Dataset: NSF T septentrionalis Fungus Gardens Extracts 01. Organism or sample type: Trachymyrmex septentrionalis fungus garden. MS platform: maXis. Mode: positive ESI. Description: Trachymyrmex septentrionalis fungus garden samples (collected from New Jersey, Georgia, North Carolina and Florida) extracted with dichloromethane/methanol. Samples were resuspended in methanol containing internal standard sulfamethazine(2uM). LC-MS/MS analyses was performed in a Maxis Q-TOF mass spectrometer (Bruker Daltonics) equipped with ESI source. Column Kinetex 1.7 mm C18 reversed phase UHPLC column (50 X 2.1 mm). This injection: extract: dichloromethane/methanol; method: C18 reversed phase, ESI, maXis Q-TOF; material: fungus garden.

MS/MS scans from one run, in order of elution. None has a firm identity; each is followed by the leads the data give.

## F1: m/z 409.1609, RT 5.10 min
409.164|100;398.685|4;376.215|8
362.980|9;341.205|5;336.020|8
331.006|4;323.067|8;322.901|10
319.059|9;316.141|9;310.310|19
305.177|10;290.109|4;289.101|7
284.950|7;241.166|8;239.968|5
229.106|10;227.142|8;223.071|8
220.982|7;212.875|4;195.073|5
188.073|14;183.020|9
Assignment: Tentative composition C22H26NaO6+. Another ion of the same compound would help confirm this.

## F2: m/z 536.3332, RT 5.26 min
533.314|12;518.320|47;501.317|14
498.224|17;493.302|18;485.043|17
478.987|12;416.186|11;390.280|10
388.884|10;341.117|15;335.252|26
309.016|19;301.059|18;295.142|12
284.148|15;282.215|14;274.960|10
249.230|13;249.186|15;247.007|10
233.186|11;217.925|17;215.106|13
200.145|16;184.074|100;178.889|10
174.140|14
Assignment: Tentative composition C26H51NO8P+. A better scan would help confirm this.

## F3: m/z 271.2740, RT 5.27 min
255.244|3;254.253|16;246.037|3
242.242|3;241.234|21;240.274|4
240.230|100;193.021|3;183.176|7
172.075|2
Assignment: Composition C16H35N2O+; not identified further. A better scan would help confirm this.

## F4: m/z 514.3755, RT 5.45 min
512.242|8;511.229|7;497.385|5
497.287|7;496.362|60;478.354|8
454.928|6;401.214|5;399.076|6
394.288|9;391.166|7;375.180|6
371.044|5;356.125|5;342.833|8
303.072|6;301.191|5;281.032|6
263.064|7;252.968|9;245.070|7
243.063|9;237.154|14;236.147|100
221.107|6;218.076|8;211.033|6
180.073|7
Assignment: Tentative composition C28H52NO7+. A better scan would help confirm this. Some main peaks are unassigned, so the spectrum may be mixed.

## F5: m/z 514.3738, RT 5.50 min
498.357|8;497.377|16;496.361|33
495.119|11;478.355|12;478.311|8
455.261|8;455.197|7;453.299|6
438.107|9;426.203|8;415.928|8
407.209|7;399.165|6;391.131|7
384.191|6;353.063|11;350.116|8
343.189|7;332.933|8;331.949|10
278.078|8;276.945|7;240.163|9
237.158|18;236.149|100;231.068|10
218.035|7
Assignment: Tentative composition C28H52NO7+.
Annotated peaks: m/z 236.149 C10H22NO5+ | m/z 496.361 C28H50NO6+ loss of H2O

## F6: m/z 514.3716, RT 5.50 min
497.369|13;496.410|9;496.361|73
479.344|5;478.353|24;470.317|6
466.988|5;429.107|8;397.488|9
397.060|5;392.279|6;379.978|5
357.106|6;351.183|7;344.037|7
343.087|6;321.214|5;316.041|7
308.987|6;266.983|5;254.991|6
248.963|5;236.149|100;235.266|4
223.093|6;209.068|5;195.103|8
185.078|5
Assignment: Tentative composition C28H52NO7+. A better scan would help confirm this.
Annotated peaks: m/z 236.149 C10H22NO5+ | m/z 478.353 C28H48NO5+ loss of 2 H2O | m/z 496.361 C28H50NO6+ loss of H2O | m/z 497.369 C28H51NO6+•

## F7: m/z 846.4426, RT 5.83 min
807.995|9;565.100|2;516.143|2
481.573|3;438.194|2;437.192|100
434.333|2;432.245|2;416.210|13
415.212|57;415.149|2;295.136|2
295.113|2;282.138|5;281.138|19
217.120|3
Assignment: Tentative composition C48H64NO12+. Another ion of the same compound would help confirm this.

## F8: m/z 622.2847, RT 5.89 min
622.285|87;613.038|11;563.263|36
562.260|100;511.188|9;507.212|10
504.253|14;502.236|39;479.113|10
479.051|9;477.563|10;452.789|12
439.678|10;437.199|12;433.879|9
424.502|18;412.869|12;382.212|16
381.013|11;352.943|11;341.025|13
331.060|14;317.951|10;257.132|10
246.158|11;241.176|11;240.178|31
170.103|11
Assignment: Tentative composition C29H45NNaO12+. A better scan would help confirm this.
Annotated peaks: m/z 257.132 C20H17+ | m/z 331.060 C20H11O5+ | m/z 382.212 C22H31NaO4+• | m/z 479.113 C20H24NaO12+ | m/z 562.260 C27H41NNaO10+ loss of C2H4O2 | m/z 622.285 C29H45NNaO12+ (precursor)

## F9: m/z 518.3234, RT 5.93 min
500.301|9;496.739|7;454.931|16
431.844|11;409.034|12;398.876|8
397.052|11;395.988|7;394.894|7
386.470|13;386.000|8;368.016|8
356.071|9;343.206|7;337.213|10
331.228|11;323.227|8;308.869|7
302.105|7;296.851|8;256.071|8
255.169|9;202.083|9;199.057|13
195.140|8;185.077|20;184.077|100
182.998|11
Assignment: Composition C26H49NO7P+; not identified further. A better scan would help confirm this.

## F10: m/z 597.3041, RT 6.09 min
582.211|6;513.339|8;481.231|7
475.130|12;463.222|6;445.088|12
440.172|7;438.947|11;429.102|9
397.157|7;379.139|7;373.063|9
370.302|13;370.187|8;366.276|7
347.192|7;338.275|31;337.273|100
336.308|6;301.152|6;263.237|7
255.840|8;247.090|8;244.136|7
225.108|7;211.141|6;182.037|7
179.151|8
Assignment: Tentative composition C27H50O12P+. A better scan would help confirm this.
Annotated peaks: m/z 263.237 C18H31O+ | m/z 337.273 C21H37O3+ | m/z 463.222 C25H36O6P+

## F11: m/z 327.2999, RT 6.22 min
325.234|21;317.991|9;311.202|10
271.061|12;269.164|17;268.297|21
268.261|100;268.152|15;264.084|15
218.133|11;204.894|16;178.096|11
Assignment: Tentative composition C19H39N2O2+. A better scan would help confirm this. Some main peaks are unassigned, so the spectrum may be mixed.

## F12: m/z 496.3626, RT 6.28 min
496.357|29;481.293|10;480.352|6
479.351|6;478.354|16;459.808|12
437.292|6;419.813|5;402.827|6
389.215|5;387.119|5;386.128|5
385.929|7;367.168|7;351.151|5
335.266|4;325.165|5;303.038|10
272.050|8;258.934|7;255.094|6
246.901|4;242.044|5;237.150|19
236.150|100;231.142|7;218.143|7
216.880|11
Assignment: Tentative composition C28H50NO6+.
Annotated peaks: m/z 236.150 C10H22NO5+ | m/z 325.165 C17H25O6+ | m/z 478.354 C28H48NO5+ loss of H2O

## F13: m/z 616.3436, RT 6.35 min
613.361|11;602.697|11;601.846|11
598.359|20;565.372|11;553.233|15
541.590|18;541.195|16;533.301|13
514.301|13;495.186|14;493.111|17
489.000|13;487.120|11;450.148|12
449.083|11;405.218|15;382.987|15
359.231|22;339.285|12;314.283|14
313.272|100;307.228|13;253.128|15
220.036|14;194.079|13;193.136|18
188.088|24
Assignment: Tentative composition C27H55NO12P+. A better scan would help confirm this.

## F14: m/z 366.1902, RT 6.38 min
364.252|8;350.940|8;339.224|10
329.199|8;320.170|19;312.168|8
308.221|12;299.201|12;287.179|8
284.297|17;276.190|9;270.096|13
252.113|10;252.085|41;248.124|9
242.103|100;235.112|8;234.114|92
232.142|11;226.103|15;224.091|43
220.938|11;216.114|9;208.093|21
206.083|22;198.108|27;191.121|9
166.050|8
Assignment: Tentative composition C19H28NO6+. A better scan would help confirm this.

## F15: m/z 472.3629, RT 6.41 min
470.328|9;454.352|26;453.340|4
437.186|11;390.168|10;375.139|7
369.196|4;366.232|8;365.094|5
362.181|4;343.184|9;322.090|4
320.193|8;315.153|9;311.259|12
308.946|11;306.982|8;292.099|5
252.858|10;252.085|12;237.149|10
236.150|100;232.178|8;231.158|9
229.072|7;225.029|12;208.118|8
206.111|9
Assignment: Tentative composition C26H50NO6+.
Annotated peaks: m/z 208.118 C8H18NO5+ | m/z 231.158 C12H23O4+ | m/z 236.150 C10H22NO5+ | m/z 237.149 C14H21O3+ | m/z 311.259 C19H35O3+ | m/z 454.352 C26H48NO5+ loss of H2O

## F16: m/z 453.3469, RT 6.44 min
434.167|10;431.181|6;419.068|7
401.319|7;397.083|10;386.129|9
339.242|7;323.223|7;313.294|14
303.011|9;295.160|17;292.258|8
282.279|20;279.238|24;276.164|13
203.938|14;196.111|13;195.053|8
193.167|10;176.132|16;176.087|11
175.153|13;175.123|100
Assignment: Tentative composition C29H45N2O2+.

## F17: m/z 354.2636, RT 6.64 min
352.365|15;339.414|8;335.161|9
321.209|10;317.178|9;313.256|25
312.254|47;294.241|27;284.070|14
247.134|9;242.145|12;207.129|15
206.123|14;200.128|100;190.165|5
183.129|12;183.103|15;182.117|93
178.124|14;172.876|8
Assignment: Tentative composition C20H36NO4+. A better scan would help confirm this.
Annotated peaks: m/z 182.117 C10H16NO2+ | m/z 200.128 C10H18NO3+ | m/z 294.241 C18H32NO2+ loss of C2H4O2 | m/z 312.254 C18H34NO3+ loss of C2H2O

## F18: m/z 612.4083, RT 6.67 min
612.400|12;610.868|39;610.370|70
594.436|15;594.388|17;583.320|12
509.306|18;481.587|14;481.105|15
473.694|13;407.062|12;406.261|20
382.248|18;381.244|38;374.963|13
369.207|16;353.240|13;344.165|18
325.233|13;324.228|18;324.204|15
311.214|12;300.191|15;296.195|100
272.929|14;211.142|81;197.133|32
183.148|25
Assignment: Tentative composition C29H54N7O7+. A better scan would help confirm this.
Annotated peaks: m/z 197.133 C15H17+ | m/z 211.142 C9H17N5O+• | m/z 300.191 C14H26N3O4+ | m/z 324.228 C17H30N3O3+ | m/z 381.244 C14H33N6O6+ | m/z 406.261 C26H34N2O2+• | m/z 509.306 C24H41N6O6+ | m/z 612.400 C29H54N7O7+ (precursor)

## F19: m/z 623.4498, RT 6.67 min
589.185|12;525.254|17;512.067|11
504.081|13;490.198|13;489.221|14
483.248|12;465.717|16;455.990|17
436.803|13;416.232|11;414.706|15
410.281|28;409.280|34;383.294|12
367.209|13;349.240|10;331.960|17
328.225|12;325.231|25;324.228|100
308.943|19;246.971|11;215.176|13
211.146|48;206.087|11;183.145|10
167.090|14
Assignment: Tentative composition C32H59N6O6+. A better scan would help confirm this.
